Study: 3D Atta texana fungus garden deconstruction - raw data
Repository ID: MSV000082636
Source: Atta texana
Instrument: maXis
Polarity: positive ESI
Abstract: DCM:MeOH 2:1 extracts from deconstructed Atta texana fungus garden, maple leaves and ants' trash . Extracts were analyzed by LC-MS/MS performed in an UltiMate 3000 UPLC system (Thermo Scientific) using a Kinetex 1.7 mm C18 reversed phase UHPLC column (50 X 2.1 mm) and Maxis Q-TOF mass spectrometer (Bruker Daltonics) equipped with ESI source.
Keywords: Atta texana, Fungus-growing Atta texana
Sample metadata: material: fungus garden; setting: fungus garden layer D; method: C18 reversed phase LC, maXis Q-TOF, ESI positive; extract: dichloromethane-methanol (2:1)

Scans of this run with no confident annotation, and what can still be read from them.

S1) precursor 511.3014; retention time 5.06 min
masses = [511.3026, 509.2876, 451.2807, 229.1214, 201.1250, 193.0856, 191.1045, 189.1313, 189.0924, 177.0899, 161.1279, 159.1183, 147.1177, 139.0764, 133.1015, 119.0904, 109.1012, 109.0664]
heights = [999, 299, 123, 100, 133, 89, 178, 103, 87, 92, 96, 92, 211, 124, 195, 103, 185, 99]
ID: Ion formula probably C29H44NaO6+.
Fragment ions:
511.3026: C29H44NaO6+ (precursor)
451.2807: C27H40NaO4+ loss of C2H4O2
229.1214: C15H17O2+
201.1250: C12H18NaO+
193.0856: C11H13O3+
191.1045: C10H16NaO2+
177.0899: C11H13O2+
109.1012: C8H13+

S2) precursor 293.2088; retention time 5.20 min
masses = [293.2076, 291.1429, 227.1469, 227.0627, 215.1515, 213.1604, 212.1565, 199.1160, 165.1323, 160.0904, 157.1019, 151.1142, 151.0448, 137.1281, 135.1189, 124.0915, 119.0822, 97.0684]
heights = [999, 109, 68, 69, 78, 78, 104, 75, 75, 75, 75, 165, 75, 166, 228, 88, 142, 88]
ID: Unknown.

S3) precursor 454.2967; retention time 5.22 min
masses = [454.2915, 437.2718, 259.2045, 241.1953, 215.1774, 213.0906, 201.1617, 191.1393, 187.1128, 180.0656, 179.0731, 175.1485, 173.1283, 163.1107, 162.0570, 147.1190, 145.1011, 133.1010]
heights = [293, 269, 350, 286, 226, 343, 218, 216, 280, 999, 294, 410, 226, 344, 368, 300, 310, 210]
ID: Ion formula probably C28H40NO4+. A better scan would help confirm this.
Fragment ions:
454.2915: C28H40NO4+ (precursor)
259.2045: C18H27O+ loss of C10H13NO3
241.1953: C18H25+
213.0906: C14H13O2+
180.0656: C9H10NO3+
179.0731: C13H9N+•
175.1485: C13H19+
163.1107: C11H15O+

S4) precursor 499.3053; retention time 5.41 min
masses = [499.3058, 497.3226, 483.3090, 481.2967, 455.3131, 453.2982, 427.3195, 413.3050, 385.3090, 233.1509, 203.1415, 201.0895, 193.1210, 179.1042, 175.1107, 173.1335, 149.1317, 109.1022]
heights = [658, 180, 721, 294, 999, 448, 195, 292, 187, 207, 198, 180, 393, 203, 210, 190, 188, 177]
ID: Composition C30H43O6+; not identified further.

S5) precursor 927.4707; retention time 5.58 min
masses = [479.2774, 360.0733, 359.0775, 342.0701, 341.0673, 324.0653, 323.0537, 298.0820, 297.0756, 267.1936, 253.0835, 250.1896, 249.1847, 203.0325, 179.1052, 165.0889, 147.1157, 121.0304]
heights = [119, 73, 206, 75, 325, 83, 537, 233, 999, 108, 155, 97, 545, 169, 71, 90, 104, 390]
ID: Ion formula probably C48H72NaO16+.
Fragment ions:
341.0673: C9H18NaO12+
297.0756: C17H13O5+
267.1936: C14H28NaO3+
253.0835: C14H14NaO3+
249.1847: C16H25O2+
165.0889: C8H14NaO2+

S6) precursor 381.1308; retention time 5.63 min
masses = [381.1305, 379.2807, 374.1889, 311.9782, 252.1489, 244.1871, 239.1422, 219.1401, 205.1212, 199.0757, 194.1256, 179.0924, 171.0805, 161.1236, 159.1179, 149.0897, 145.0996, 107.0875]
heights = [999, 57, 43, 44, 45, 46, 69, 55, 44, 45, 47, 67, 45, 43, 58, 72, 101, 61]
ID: Composition C20H22NaO6+; not identified further. Another ion of the same compound would help confirm this.

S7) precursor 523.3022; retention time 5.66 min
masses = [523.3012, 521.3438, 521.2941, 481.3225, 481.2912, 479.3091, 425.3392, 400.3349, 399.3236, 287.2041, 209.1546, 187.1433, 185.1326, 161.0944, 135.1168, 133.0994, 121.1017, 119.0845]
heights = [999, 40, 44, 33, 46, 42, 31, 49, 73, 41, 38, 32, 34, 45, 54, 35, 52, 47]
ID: Ion formula probably C30H44NaO6+.

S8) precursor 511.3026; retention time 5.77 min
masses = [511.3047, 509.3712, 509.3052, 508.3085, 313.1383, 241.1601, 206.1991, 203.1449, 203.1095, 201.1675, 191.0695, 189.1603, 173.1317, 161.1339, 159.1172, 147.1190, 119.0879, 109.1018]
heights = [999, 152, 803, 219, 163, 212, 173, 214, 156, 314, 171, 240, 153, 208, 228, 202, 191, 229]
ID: Ion formula probably C29H44NaO6+. A better scan would help confirm this.

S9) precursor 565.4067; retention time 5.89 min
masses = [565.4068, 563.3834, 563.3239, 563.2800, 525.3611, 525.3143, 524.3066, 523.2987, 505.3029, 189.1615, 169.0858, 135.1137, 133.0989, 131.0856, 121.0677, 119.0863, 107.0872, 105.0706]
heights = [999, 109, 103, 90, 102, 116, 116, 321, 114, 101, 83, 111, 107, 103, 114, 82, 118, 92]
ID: Low-mass fragments fit 131.0856 C10H11+, 105.0706 C8H9+.

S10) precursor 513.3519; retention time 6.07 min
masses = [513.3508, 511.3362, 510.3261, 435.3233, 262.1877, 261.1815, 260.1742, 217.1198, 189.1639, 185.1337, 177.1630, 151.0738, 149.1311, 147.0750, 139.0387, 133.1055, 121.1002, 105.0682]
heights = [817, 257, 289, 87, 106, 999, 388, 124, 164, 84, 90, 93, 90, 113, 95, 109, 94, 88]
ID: Not annotated.

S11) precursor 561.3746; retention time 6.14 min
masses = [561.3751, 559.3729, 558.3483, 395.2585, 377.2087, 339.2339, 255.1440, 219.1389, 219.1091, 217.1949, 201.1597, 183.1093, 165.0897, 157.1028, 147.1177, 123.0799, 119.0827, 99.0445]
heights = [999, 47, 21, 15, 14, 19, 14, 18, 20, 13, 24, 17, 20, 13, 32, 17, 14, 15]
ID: Low-mass fragments fit 99.0445 C5H7O2+.

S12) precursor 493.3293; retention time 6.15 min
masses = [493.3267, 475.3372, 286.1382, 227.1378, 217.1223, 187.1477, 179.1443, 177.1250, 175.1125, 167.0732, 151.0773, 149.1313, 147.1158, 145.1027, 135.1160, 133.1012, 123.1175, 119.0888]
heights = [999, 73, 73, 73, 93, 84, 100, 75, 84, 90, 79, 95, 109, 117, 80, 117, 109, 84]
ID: Composition C30H46NaO4+; not identified further. Another ion of the same compound would help confirm this.

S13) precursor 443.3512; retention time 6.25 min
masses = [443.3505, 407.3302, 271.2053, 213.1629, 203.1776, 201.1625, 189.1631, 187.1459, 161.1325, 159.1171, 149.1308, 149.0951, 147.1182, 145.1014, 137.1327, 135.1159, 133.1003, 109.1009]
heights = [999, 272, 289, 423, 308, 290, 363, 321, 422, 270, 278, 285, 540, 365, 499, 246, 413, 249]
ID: Composition C29H47O3+; not identified further.
Fragment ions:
443.3505: C29H47O3+ (precursor)
407.3302: C29H43O+ loss of 2 H2O
271.2053: C19H27O+ loss of C10H20O2
213.1629: C16H21+
189.1631: C14H21+
161.1325: C12H17+
159.1171: C12H15+
149.0951: C10H13O+
137.1327: C10H17+
109.1009: C8H13+

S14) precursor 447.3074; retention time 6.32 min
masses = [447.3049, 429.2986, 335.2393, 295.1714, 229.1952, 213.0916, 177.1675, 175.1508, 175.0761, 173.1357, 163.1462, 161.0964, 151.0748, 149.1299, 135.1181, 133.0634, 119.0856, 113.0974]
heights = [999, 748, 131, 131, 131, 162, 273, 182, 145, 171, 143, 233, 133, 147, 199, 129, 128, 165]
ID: Precursor loses H2O to 429.2986. Low-mass fragments fit 119.0856 C9H11+.

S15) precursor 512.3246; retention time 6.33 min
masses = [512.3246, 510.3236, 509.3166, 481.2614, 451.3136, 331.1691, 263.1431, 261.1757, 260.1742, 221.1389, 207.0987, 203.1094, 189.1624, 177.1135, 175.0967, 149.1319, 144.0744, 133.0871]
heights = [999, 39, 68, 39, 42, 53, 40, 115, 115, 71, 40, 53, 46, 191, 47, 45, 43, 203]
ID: Low-mass fragments fit 149.1319 C11H17+.

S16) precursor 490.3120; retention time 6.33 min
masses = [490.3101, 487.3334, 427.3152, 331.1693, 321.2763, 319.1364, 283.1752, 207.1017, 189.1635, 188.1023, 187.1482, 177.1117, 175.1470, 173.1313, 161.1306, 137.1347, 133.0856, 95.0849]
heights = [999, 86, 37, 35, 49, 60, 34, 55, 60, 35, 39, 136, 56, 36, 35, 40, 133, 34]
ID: Low-mass fragments fit 95.0849 C7H11+.

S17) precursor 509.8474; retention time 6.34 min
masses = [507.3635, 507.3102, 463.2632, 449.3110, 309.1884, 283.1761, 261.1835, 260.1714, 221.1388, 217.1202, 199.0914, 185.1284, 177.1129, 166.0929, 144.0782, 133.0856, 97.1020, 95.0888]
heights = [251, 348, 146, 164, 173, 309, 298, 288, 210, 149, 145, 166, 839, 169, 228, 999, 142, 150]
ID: Unknown.

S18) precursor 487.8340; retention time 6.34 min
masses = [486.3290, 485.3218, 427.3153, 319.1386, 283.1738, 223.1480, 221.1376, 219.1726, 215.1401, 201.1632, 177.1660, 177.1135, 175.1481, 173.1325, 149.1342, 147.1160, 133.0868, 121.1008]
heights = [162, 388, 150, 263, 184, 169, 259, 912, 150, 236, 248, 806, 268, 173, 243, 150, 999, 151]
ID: Low-mass fragments fit 173.1325 C13H17+.

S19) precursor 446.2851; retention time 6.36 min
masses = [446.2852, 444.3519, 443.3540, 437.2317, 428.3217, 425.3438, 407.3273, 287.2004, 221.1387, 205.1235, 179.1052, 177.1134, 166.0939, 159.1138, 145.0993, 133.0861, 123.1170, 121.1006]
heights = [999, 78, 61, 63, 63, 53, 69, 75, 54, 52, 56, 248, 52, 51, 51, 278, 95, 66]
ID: Low-mass fragments fit 123.1170 C9H15+.

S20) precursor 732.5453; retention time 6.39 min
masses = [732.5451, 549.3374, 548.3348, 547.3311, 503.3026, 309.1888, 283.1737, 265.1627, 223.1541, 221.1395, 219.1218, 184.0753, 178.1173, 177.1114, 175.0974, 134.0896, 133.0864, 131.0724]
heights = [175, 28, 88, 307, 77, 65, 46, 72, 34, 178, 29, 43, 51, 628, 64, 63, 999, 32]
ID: Ion C36H78NO13+, likely [M+NH4]+ of C36H74O13; structure open.
Chance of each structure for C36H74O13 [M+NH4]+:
CCCCCCCCCCCCOCCOCCOCCOCCOCCOCCOCCOCCOCCOCCOCCOCCO: 24%
CCCCCCCCCCC(C)OCCOCCOCCOCCOCCOCCOCCOCCOCCOCCOCCOCCO (in silico): 4%
something else: 72%
Fragment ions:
732.5451: C36H78NO13+ (precursor)
547.3311: C24H51O13+ loss of C12H27N
283.1737: C12H27O7+
184.0753: C12H10NO+
177.1114: C8H17O4+

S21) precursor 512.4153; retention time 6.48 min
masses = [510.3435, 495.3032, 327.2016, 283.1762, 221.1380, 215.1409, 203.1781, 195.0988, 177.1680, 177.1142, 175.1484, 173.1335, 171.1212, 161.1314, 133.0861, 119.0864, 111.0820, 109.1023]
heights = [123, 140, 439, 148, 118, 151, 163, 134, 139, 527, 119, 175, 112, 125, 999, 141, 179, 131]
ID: Ion formula probably C26H58NO8+.
Fragment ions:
327.2016: C14H31O8+ loss of C12H27N
283.1762: C12H27O7+
221.1380: C10H21O5+
177.1142: C11H15NO+•
175.1484: C13H19+
161.1314: C12H17+
119.0864: C9H11+

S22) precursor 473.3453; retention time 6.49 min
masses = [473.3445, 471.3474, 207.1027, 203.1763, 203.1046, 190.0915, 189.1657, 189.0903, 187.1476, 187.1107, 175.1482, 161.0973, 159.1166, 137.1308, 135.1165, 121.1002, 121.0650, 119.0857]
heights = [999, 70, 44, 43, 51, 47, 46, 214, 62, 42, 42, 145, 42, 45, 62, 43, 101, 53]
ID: Low-mass fragments fit 159.1166 C12H15+, 121.0650 C8H9O+, 119.0857 C9H11+.

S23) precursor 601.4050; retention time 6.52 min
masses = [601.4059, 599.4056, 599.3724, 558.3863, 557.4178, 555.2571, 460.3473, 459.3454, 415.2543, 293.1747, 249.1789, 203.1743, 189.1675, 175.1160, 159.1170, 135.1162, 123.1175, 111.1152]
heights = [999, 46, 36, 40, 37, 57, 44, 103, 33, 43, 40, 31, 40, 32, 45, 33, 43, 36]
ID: Low-mass fragments fit 159.1170 C12H15+, 123.1175 C9H15+.

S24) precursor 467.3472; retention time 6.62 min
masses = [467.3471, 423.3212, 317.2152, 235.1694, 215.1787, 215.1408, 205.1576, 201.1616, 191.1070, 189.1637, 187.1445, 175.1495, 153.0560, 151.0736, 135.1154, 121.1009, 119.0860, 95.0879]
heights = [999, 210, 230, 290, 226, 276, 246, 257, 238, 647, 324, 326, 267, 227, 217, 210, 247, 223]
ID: Ion formula probably C26H47N2O5+.

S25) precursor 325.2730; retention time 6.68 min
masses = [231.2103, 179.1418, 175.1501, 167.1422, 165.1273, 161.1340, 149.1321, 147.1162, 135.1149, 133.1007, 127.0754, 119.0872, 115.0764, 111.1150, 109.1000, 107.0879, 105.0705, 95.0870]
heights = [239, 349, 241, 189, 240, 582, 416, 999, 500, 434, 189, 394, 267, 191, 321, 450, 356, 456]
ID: Ion formula probably C20H37O3+.
